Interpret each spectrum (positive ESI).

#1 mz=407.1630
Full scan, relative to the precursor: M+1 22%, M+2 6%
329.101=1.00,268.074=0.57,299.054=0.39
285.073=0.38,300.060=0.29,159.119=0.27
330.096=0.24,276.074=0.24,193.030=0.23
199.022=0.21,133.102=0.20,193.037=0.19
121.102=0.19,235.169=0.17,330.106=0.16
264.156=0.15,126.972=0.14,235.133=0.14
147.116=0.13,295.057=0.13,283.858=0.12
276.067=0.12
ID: By mass alone: 133.102 C10H13+, 121.102 C9H13+. Elutes at 6.1 min. Collision energy 15.

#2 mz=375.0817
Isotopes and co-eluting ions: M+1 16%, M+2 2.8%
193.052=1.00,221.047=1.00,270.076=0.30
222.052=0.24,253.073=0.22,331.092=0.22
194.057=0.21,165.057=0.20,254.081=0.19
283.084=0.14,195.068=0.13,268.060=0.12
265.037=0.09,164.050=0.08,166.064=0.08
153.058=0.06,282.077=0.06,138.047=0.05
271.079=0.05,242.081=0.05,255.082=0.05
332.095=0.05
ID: Reads as metal adduct ion. (p = 0.63). Elutes at 6.4 min. Collision energy 15.

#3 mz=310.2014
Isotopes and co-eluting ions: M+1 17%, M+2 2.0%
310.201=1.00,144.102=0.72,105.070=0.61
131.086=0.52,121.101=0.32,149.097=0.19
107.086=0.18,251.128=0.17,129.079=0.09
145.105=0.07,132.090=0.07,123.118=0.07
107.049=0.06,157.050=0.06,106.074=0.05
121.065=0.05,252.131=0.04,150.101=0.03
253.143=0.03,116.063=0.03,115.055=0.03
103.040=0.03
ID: Tentatively the lipid CAR 10:3 (C17H27NO4, [M+H]+). (p = 0.56). Elutes at 6.2 min. Collision energy 15.
Peaks: m/z 105.070 C8H9+; m/z 107.049 C7H7O+; m/z 107.086 C8H11+; m/z 121.065 C8H9O+; m/z 121.101 C9H13+; m/z 123.118 C9H15+; m/z 131.086 C10H11+; m/z 144.102 C7H14NO2+; m/z 149.097 C10H13O+; m/z 157.050 C7H9O4+; m/z 251.128 C14H19O4+; m/z 253.143 C14H21O4+; m/z 310.201 C17H28NO4+ (precursor)

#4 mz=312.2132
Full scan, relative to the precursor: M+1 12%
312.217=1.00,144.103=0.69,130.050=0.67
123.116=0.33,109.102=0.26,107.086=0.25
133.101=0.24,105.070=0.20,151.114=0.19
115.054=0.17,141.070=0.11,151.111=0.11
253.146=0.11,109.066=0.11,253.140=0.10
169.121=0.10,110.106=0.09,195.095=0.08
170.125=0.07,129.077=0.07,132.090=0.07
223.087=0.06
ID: Neutral losses: C3H9N to 253.140. By mass alone: 144.103 C7H14NO2+, 109.102 C8H13+, 109.066 C7H9O+, 107.086 C8H11+, 105.070 C8H9+. Elutes at 6.5 min. Collision energy 15.

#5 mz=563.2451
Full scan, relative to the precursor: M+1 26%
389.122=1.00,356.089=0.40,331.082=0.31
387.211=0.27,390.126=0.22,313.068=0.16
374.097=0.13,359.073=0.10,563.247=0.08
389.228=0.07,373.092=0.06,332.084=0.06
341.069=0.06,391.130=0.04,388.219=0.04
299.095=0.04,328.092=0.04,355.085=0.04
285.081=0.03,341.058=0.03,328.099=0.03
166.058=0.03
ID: Likely formula C27H40O11 ([M+Na]+, ion C27H40NaO11+). A better scan would help confirm this. (p = 0.92). Elutes at 6.4 min. Collision energy 15.
Ranked candidates for C27H40O11 [M+Na]+: Tetrahydroaldosterone-3-glucuronide, CC12CCC(OC3OC(C(=O)O)C(O)C(O)C3O)CC1CCC1C2C2CC3(C(O)O2)C(C(=O)CO)CCC13: 0.15; CC12CCC(O)CC1CCC1C2C(=O)CC2(C)C1CCC2(O)C(=O)COC1OC(C(=O)O)C(O)C(O)C1O: 0.11; none of these: 0.74
Peaks: m/z 313.068 C15H14NaO6+; m/z 331.082 C15H16NaO7+; m/z 359.073 C16H16NaO8+; m/z 373.092 C17H18NaO8+; m/z 387.211 C21H32NaO5+; m/z 389.122 C18H22NaO8+; m/z 389.228 C21H34NaO5+; m/z 563.247 C27H40NaO11+ (precursor)

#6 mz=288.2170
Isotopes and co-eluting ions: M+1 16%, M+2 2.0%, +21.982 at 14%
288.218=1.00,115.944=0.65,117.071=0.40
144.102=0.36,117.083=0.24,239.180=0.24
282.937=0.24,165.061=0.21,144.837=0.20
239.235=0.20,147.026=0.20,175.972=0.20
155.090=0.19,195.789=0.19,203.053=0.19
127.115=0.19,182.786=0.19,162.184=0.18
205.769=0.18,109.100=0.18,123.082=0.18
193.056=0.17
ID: Best ion formula, uncertain: C15H30NO4+. A better scan would help confirm this. Much of the strong signal is not assigned to this ion. Elutes at 6.0 min. Collision energy 15.

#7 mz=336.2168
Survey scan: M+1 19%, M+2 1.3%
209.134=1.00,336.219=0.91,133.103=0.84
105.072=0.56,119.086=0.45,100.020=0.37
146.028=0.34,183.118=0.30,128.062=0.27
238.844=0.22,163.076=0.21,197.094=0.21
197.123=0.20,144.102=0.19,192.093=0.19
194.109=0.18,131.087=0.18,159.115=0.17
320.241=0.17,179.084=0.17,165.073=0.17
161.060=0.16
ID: Best ion formula, uncertain: C19H30NO4+. Much of the strong signal is not assigned to this ion. Elutes at 6.6 min. Collision energy 15.

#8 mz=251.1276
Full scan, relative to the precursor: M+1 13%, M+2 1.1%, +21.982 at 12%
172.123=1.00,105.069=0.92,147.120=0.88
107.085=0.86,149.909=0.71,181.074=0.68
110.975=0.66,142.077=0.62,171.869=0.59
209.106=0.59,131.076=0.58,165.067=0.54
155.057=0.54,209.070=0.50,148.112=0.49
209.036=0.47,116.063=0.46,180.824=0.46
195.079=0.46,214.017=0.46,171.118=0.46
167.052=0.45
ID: The ion is C14H19O4+. A better scan would help confirm this. Much of the strong signal is not assigned to this ion. Elutes at 6.2 min. Collision energy 15.

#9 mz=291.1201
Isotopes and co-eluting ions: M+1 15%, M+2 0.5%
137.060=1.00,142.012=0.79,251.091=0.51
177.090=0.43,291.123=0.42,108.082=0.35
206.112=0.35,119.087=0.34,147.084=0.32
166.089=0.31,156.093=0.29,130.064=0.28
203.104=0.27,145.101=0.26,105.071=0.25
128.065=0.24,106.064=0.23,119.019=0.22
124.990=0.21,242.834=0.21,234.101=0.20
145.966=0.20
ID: By mass alone: 145.101 C11H13+, 108.082 C7H10N+, 105.071 C8H9+. Elutes at 6.6 min. Collision energy 15.

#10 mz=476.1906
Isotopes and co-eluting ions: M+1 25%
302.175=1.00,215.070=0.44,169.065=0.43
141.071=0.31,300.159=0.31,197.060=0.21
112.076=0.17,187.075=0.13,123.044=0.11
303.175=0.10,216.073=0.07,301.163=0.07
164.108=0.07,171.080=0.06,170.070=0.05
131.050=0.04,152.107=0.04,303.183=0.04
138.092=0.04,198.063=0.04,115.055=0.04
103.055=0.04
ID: Best ion formula, uncertain: C24H30NO9+. (p = 0.59). Elutes at 6.5 min. Collision energy 15.
Peaks: m/z 112.076 C6H10NO+; m/z 123.044 C7H7O2+; m/z 131.050 C9H7O+; m/z 138.092 C8H12NO+; m/z 141.071 C11H9+; m/z 152.107 C9H14NO+; m/z 164.108 C10H14NO+; m/z 169.065 C12H9O+; m/z 171.080 C12H11O+; m/z 187.075 C12H11O2+; m/z 197.060 C13H9O2+; m/z 215.070 C13H11O3+; m/z 300.159 C18H22NO3+; m/z 302.175 C18H24NO3+

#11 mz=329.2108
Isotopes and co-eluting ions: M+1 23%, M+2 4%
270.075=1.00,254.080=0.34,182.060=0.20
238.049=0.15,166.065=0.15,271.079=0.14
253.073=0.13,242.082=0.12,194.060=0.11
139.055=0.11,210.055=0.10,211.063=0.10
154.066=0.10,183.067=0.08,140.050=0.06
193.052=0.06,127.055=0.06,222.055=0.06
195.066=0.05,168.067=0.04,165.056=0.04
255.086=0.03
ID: Best ion formula, uncertain: C21H29O3+. A better scan would help confirm this. Much of the strong signal is not assigned to this ion. Elutes at 6.4 min. Collision energy 15.

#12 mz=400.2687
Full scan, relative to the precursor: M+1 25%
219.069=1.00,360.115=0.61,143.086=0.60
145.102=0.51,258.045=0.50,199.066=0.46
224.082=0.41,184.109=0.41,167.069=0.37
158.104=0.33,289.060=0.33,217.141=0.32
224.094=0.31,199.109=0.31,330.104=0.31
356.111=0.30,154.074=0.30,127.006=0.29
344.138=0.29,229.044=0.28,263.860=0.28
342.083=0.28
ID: By mass alone: 145.102 C11H13+, 143.086 C11H11+. Elutes at 6.2 min. Collision energy 15.

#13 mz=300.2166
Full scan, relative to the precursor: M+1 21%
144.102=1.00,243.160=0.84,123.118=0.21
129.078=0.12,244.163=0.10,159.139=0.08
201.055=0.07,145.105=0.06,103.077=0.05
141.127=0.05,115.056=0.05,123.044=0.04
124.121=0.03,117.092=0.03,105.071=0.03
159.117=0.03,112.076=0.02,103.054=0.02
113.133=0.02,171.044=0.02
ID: Best ion formula, uncertain: C16H30NO4+. (p = 0.75). Elutes at 6.6 min. Collision energy 15.
Peaks: m/z 103.077 C5H11O2+; m/z 123.118 C9H15+; m/z 141.127 C9H17O+; m/z 144.102 C7H14NO2+; m/z 159.139 C9H19O2+; m/z 243.160 C13H23O4+

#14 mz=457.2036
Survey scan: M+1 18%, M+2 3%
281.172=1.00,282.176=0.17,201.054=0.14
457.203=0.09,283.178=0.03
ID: Reads as metal adduct ion. (p = 0.64). Elutes at 6.3 min. Collision energy 15.

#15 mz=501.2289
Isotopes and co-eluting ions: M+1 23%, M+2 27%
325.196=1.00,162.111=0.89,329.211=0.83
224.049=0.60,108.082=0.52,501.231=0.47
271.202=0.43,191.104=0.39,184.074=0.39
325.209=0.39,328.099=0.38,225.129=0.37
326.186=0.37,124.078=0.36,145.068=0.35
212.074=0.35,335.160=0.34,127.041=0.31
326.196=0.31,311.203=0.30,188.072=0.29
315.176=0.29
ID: Neutral losses: C6H8O6 to 325.196. By mass alone: 108.082 C7H10N+. Elutes at 6.2 min. Collision energy 15.

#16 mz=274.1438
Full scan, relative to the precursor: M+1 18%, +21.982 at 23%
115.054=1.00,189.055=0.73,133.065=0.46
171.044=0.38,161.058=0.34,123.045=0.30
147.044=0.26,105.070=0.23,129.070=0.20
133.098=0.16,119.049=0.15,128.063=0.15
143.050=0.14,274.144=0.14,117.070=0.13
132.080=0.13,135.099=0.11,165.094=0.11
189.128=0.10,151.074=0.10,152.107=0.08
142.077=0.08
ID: [M+H]+ of C16H19NO3; best candidate, uncertain: O=C(C=CC=Cc1ccc(O)c(O)c1)N1CCCCC1. (p = 0.70). Elutes at 6.4 min. Collision energy 15.
Ranked candidates for C16H19NO3 [M+H]+: O=C(C=CC=Cc1ccc(O)c(O)c1)N1CCCCC1: 0.70; none of these: 0.30
Peaks: m/z 105.070 C8H9+; m/z 115.054 C9H7+; m/z 117.070 C9H9+; m/z 119.049 C8H7O+; m/z 123.045 C7H7O2+; m/z 129.070 C10H9+; m/z 132.080 C9H10N+; m/z 133.065 C9H9O+; m/z 143.050 C10H7O+; m/z 147.044 C9H7O2+; m/z 151.074 C9H11O2+; m/z 152.107 C9H14NO+; m/z 171.044 C11H7O2+; m/z 189.055 C11H9O3+; m/z 189.128 C13H17O+; m/z 274.144 C16H20NO3+ (precursor)

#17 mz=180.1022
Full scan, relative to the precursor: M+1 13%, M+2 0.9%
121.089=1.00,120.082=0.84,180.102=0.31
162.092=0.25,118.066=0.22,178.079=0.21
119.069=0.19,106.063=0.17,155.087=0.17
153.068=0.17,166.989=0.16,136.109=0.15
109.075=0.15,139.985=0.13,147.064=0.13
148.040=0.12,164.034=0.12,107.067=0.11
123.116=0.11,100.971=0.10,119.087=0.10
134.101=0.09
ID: Likely formula C10H13NO2 ([M+H]+, ion C10H14NO2+). (p = 0.73). Elutes at 6.1 min. Collision energy 15.
Peaks: m/z 118.066 C8H8N+; m/z 119.087 C9H11+; m/z 120.082 C8H10N+; m/z 162.092 C10H12NO+; m/z 180.102 C10H14NO2+ (precursor)

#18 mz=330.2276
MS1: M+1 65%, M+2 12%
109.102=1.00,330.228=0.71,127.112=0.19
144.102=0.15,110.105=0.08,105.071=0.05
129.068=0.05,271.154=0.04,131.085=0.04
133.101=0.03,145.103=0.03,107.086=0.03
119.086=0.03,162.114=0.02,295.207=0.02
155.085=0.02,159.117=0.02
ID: By mass alone: 109.102 C8H13+, 105.071 C8H9+. Elutes at 6.0 min. Collision energy 15.

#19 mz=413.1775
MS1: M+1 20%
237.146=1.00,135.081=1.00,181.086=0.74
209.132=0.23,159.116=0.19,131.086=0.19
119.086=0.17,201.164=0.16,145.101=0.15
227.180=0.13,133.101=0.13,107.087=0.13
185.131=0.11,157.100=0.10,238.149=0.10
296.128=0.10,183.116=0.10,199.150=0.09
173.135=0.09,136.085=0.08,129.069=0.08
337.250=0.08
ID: Neutral losses: C6H8O6 to 237.146. By mass alone: 133.101 C10H13+, 131.086 C10H11+, 119.086 C9H11+, 107.087 C8H11+. Formula candidates: C18H30NaO9+, score 0.25. Elutes at 6.6 min. Collision energy 15.

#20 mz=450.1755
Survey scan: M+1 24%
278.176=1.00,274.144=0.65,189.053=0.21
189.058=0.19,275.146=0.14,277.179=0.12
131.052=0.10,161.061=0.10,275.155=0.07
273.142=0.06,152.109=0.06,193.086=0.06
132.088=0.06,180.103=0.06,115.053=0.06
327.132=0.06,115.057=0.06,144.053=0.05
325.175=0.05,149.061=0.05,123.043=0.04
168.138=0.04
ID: The ion is C22H28NO9+. A better scan would help confirm this. (p = 0.90). Elutes at 6.1 min. Collision energy 15.
Peaks: m/z 115.053 C9H7+; m/z 123.043 C7H7O2+; m/z 149.061 C9H9O2+; m/z 161.061 C10H9O2+; m/z 168.138 C10H18NO+; m/z 180.103 C10H14NO2+; m/z 189.053 C11H9O3+; m/z 193.086 C11H13O3+; m/z 274.144 C16H20NO3+; m/z 277.179 C17H25O3+; m/z 278.176 C16H24NO3+

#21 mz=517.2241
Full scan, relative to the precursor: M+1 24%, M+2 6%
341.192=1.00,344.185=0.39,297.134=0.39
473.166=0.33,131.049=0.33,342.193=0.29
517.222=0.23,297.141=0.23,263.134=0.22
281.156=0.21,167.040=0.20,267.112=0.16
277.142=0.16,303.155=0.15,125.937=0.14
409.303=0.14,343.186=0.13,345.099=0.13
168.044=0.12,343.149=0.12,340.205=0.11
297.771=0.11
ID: Likely formula C22H38O12 ([M+Na]+, ion C22H38NaO12+). A better scan would help confirm this. (p = 0.89). Elutes at 6.3 min. Collision energy 15.
Peaks: m/z 131.049 C9H7O+; m/z 281.156 C19H21O2+; m/z 303.155 C16H24NaO4+; m/z 341.192 C16H30NaO6+; m/z 473.166 C19H30NaO12+; m/z 517.222 C22H38NaO12+ (precursor)

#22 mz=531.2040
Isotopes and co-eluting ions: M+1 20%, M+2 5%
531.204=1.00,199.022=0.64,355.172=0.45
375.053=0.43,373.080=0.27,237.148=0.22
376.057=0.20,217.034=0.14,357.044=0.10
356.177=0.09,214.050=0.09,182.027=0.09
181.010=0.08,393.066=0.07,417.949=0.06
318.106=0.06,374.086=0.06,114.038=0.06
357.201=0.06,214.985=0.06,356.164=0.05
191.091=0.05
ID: Best ion formula, uncertain: C22H36NaO13+. (p = 0.83). Elutes at 6.2 min. Collision energy 15.
Peaks: m/z 181.010 C6H6NaO5+; m/z 191.091 C8H15O5+; m/z 199.022 C6H8NaO6+; m/z 237.148 C14H21O3+; m/z 355.172 C16H28NaO7+; m/z 357.044 C12H14NaO11+; m/z 357.201 C20H30NaO4+; m/z 375.053 C12H16NaO12+; m/z 531.204 C22H36NaO13+ (precursor)

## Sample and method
Acquired on: Waters SYNAPT G2-S
